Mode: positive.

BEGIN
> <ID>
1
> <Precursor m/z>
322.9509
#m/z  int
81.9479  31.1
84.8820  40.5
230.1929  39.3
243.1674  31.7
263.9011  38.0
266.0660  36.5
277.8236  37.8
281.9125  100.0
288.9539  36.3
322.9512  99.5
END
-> Reads as inorganic or metal-containing ion. Retention 17 s. Energy setting: 21.

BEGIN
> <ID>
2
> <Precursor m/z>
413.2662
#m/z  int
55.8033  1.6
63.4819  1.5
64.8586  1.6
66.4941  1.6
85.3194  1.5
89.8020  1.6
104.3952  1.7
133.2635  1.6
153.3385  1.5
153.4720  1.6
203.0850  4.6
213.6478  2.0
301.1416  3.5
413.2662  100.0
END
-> Best ion formula, uncertain: C24H38NaO4+. This scan alone may not settle the call. Retention 1 s. Energy setting: 21.

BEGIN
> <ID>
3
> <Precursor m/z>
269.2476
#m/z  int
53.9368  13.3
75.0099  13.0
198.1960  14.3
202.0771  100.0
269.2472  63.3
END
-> Best ion formula, uncertain: C17H33O2+. Much of the strong signal is not assigned to this ion. Retention 8 s. Energy setting: 21.

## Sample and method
Species: Homo sapiens; human cytomegalovirus
MS platform: Thermo Orbitrap Exploris 240
Study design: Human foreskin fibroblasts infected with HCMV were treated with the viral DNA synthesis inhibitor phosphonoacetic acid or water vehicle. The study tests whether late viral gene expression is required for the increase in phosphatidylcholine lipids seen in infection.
This injection: time: 72 hours post infection; strain: primary human foreskin fibroblasts (HFF); method: positive mode, reversed phase C18; treatment: HCMV infection with vehicle (water); material: cultured primary fibroblast cells
Title: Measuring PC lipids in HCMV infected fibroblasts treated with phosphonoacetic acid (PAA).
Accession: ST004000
